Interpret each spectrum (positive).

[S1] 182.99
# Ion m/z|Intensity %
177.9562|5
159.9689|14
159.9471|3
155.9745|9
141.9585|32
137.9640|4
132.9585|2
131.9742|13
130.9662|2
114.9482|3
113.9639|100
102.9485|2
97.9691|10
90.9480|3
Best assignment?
Reads as inorganic or metal-containing ion. RT 11.9 min.

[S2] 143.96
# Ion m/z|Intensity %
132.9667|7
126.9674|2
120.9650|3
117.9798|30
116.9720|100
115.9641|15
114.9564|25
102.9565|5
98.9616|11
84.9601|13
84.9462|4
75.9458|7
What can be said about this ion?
Reads as inorganic or metal-containing ion. RT 11.9 min.

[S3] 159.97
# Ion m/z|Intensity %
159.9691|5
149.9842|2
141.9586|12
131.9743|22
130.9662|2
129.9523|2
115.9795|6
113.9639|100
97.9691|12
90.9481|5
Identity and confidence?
Reads as inorganic or metal-containing ion. RT 11.9 min.

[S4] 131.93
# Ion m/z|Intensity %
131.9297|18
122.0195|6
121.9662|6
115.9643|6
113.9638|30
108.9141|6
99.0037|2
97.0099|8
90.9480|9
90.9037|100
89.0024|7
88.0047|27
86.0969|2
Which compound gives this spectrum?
Probably not a sample metabolite as such: iron adduct ion, FeC2H3NCl+. RT 11.9 min.

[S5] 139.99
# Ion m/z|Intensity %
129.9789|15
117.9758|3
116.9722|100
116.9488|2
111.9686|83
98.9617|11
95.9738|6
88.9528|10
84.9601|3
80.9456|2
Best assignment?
Reads as inorganic or metal-containing ion. RT 11.9 min.

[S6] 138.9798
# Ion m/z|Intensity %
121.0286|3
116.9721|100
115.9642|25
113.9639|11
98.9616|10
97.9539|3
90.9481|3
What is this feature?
Probably not a sample metabolite as such: nickel adduct ion, NiC4H5N2+. RT 11.9 min.

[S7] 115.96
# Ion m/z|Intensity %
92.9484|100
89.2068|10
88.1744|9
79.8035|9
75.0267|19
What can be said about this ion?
Reads as inorganic or metal-containing ion. This scan alone may not settle the call. RT 12.0 min.

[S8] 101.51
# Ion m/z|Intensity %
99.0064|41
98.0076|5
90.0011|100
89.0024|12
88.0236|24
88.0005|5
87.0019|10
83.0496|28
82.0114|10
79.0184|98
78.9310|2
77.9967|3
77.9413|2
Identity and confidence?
No confident match or formula. RT 12.0 min.

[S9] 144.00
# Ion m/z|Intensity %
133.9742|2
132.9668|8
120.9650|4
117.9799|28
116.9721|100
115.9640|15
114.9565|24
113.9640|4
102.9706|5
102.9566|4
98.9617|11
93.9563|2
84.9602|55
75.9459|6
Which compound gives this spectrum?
Reads as inorganic or metal-containing ion. RT 12.0 min.

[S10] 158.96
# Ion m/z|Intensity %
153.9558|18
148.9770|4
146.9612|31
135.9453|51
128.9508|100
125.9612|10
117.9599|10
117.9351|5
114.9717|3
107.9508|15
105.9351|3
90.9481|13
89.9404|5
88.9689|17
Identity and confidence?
Reads as inorganic or metal-containing ion. RT 12.0 min.

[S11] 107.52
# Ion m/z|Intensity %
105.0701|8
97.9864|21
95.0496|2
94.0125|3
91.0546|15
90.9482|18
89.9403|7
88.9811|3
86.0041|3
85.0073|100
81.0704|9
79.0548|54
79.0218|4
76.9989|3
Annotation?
Not annotated. RT 12.0 min.

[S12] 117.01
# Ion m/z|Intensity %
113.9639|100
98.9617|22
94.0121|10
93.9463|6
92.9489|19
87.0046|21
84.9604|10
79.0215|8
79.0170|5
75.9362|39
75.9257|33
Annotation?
Reads as inorganic or metal-containing ion. RT 12.0 min.

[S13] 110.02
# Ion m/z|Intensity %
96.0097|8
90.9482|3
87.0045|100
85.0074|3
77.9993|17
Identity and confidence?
Probably not a sample metabolite as such: magnesium adduct ion, MgC2H4N3O+. This scan alone may not settle the call. RT 12.0 min.

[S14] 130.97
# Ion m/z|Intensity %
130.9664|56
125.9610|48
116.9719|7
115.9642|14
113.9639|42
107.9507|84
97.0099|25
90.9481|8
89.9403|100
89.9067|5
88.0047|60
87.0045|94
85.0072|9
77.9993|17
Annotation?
Reads as inorganic or metal-containing ion. RT 12.0 min.

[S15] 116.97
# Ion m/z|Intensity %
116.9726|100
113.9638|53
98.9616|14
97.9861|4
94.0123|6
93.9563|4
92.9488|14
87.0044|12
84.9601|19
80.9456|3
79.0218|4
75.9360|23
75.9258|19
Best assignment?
Reads as inorganic or metal-containing ion. RT 12.0 min.

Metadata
MS platform: Q Exactive
Method: Q Exactive
Material: mixture of 137 standard compounds
Run type: standard
Dose: 10 uM
Project: 137 Standarts QE No Background
Keywords: Calibration Curve, 137 Standards
Accession: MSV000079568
